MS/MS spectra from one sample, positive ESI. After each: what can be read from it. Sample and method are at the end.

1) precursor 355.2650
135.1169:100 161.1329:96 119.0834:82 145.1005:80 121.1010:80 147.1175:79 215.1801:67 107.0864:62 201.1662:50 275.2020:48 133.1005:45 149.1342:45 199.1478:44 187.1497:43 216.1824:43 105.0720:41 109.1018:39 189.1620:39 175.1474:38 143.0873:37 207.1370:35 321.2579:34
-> Likely formula C24H38O4 ([M+H-2H2O]+, ion C24H35O2+). RT = 449 s.
Fragment ions: 275.2020 = C18H27O2+ (loss of C6H8); 215.1801 = C16H23+; 207.1370 = C13H19O2+; 201.1662 = C15H21+; 199.1478 = C15H19+; 187.1497 = C14H19+; 175.1474 = C13H19+; 161.1329 = C12H17+; 149.1342 = C11H17+; 147.1175 = C11H15+; 145.1005 = C11H13+; 143.0873 = C11H11+; 135.1169 = C10H15+; 133.1005 = C10H13+; 121.1010 = C9H13+; 109.1018 = C8H13+; 107.0864 = C8H11+
Ranked candidates for C24H38O4 [M+H-2H2O]+: 3alpha,12beta-Dihydroxy-5beta-chol-9(11)-en-24-oic Acid, CC(CCC(=O)O)C1CCC2C3CCC4CC(O)CCC4(C)C3=CC(O)C12C: 0.07; CC(CCC(=O)O)C1CCC2C3C(O)CC4CCC=CC4(C)C3CC(O)C12C: 0.03; not listed: 0.90

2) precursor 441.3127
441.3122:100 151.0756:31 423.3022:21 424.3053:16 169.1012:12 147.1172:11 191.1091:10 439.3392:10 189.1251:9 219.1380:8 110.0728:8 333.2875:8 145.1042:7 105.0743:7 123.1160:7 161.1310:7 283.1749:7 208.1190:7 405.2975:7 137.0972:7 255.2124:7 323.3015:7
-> Losses from the precursor: H2O to 423.3022. RT = 456 s

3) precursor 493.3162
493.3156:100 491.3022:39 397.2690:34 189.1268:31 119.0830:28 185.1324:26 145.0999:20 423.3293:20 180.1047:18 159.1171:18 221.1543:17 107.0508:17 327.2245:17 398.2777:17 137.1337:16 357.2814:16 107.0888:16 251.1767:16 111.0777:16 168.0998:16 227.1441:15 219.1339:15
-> Tentative composition C28H45O7+. A better scan would help confirm this. RT = 456 s

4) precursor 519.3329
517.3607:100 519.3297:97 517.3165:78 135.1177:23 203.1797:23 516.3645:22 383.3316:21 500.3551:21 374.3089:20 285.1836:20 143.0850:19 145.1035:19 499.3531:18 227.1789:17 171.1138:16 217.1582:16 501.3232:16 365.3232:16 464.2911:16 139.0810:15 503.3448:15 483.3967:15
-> Losses from the precursor: H2O to 501.3232. Small ions: 135.1177 C10H15+. RT = 456 s

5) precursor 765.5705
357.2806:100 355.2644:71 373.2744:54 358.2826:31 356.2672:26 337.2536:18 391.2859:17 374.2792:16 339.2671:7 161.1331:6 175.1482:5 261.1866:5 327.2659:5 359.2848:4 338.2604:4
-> Tentative composition C48H77O7+. RT = 462 s.
Fragment ions: 391.2859 = C24H39O4+; 373.2744 = C24H37O3+; 357.2806 = C24H37O2+; 355.2644 = C24H35O2+; 339.2671 = C24H35O+; 337.2536 = C24H33O+; 327.2659 = C23H35O+; 261.1866 = C17H25O2+; 175.1482 = C13H19+; 161.1331 = C12H17+

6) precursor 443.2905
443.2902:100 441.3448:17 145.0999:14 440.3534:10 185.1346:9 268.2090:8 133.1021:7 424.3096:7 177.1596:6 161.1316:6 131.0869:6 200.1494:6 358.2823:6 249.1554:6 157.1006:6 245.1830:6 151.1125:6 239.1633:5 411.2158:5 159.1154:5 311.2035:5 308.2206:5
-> Tentative composition C26H39N2O4+. A better scan would help confirm this. RT = 463 s.
Fragment ions: 443.2902 = C26H39N2O4+ precursor; 311.2035 = C21H27O2+; 308.2206 = C18H30NO3+; 268.2090 = C19H26N+; 239.1633 = C14H23O3+; 185.1346 = C14H17+; 177.1596 = C8H21N2O2+; 161.1316 = C12H17+; 159.1154 = C12H15+; 157.1006 = C12H13+; 151.1125 = C10H15O+; 145.0999 = C11H13+; 133.1021 = C10H13+; 131.0869 = C10H11+

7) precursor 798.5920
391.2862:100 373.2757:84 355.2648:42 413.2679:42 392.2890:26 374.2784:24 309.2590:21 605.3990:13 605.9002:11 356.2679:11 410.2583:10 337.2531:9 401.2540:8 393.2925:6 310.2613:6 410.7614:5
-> Tentative composition C48H80NO8+. This ion alone may not settle the call. RT = 470 s.
Fragment ions: 413.2679 = C26H37O4+; 410.2583 = C22H36NO6+; 401.2540 = C21H37O7+; 391.2862 = C24H39O4+; 373.2757 = C24H37O3+; 355.2648 = C24H35O2+; 337.2531 = C24H33O+; 309.2590 = C23H33+

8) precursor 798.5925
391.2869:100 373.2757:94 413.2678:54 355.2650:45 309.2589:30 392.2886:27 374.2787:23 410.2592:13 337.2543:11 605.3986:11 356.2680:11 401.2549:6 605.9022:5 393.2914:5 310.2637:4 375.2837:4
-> Tentative composition C48H80NO8+. This ion alone may not settle the call. RT = 471 s.
Fragment ions: 413.2678 = C26H37O4+; 401.2549 = C21H37O7+; 391.2869 = C24H39O4+; 373.2757 = C24H37O3+; 355.2650 = C24H35O2+; 337.2543 = C24H33O+; 309.2589 = C23H33+

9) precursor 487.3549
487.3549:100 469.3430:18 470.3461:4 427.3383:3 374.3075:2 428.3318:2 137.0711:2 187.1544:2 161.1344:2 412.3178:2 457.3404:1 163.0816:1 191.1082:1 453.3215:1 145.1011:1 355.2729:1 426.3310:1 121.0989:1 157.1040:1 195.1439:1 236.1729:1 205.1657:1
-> Tentative composition C29H47N2O4+. A better scan would help confirm this. RT = 472 s.
Fragment ions: 469.3430 = C29H45N2O3+ (loss of H2O); 457.3404 = C28H45N2O3+ (loss of CH2O); 412.3178 = C27H42NO2+ (loss of C2H5NO2); 374.3075 = C24H40NO2+; 355.2729 = C23H35N2O+; 191.1082 = C12H15O2+; 161.1344 = C12H17+; 145.1011 = C11H13+; 137.0711 = C7H9N2O+; 121.0989 = C4H13N2O2+

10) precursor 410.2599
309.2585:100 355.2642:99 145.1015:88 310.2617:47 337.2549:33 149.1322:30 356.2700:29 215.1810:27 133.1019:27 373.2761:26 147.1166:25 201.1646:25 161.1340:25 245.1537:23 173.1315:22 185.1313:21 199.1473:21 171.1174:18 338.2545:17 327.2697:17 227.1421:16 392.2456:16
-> Losses from the precursor: H2O to 392.2456. Small ions: 133.1019 C10H13+. RT = 473 s

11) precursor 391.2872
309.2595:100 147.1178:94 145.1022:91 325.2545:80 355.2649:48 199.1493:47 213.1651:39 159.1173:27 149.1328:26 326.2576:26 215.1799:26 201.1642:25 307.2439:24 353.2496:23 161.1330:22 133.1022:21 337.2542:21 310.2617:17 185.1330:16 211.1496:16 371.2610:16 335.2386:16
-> Composition C24H39O4+; not identified further. A better scan would help confirm this. RT = 474 s.
Fragment ions: 355.2649 = C24H35O2+ (loss of 2 H2O); 337.2542 = C24H33O+ (loss of 3 H2O); 325.2545 = C23H33O+ (loss of CH6O3); 309.2595 = C23H33+ (loss of CH6O4); 307.2439 = C23H31+ (loss of CH8O4); 215.1799 = C16H23+; 213.1651 = C16H21+; 211.1496 = C16H19+; 201.1642 = C15H21+; 199.1493 = C15H19+; 185.1330 = C14H17+; 161.1330 = C12H17+; 159.1173 = C12H15+; 149.1328 = C11H17+; 147.1178 = C11H15+; 145.1022 = C11H13+; 133.1022 = C10H13+

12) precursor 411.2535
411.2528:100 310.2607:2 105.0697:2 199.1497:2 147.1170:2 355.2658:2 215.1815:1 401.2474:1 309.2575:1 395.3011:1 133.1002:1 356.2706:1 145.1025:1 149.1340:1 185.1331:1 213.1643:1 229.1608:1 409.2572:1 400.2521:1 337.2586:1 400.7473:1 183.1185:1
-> Tentative composition C24H36NaO4+. A better scan would help confirm this. RT = 475 s.
Fragment ions: 411.2528 = C24H36NaO4+ precursor; 229.1608 = C16H21O+; 215.1815 = C16H23+; 199.1497 = C15H19+; 185.1331 = C14H17+; 183.1185 = C14H15+; 149.1340 = C11H17+; 147.1170 = C11H15+; 145.1025 = C11H13+; 105.0697 = C8H9+

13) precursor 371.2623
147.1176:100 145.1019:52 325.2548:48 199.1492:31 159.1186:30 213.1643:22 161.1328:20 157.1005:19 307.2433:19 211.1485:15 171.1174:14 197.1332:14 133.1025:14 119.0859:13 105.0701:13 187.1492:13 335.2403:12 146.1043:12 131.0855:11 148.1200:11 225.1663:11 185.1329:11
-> Composition C24H35O3+; not identified further. A better scan would help confirm this. RT = 476 s.
Fragment ions: 335.2403 = C24H31O+ (loss of 2 H2O); 325.2548 = C23H33O+ (loss of CH2O2); 307.2433 = C23H31+ (loss of CH2O2 + H2O); 225.1663 = C17H21+; 213.1643 = C16H21+; 211.1485 = C16H19+; 199.1492 = C15H19+; 197.1332 = C15H17+; 187.1492 = C14H19+; 185.1329 = C14H17+; 171.1174 = C13H15+; 161.1328 = C12H17+; 159.1186 = C12H15+; 157.1005 = C12H13+; 147.1176 = C11H15+; 145.1019 = C11H13+; 133.1025 = C10H13+; 131.0855 = C10H11+; 119.0859 = C9H11+; 105.0701 = C8H9+

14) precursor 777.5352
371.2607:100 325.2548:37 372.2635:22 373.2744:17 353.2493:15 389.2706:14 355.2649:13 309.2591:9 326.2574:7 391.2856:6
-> Tentative composition C48H73O8+. A better scan would help confirm this. RT = 477 s.
Fragment ions: 391.2856 = C24H39O4+; 389.2706 = C24H37O4+; 373.2744 = C24H37O3+; 371.2607 = C24H35O3+; 355.2649 = C24H35O2+; 353.2493 = C24H33O2+; 325.2548 = C23H33O+; 309.2591 = C23H33+

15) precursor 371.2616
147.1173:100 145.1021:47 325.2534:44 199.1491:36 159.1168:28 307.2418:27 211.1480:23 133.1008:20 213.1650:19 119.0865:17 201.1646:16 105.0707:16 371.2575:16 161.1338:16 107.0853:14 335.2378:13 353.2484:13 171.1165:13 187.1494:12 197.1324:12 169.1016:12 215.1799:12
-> Composition C24H35O3+; not identified further. A better scan would help confirm this. RT = 477 s.
Fragment ions: 371.2575 = C24H35O3+ precursor; 353.2484 = C24H33O2+ (loss of H2O); 335.2378 = C24H31O+ (loss of 2 H2O); 325.2534 = C23H33O+ (loss of CH2O2); 307.2418 = C23H31+ (loss of CH2O2 + H2O); 215.1799 = C16H23+; 213.1650 = C16H21+; 211.1480 = C16H19+; 201.1646 = C15H21+; 199.1491 = C15H19+; 197.1324 = C15H17+; 187.1494 = C14H19+; 171.1165 = C13H15+; 169.1016 = C13H13+; 161.1338 = C12H17+; 159.1168 = C12H15+; 147.1173 = C11H15+; 145.1021 = C11H13+; 133.1008 = C10H13+; 119.0865 = C9H11+; 107.0853 = C8H11+; 105.0707 = C8H9+

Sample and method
Listed for the study as a whole: Homo sapiens, Rattus norvegicus
Instrument: maXis
Preparation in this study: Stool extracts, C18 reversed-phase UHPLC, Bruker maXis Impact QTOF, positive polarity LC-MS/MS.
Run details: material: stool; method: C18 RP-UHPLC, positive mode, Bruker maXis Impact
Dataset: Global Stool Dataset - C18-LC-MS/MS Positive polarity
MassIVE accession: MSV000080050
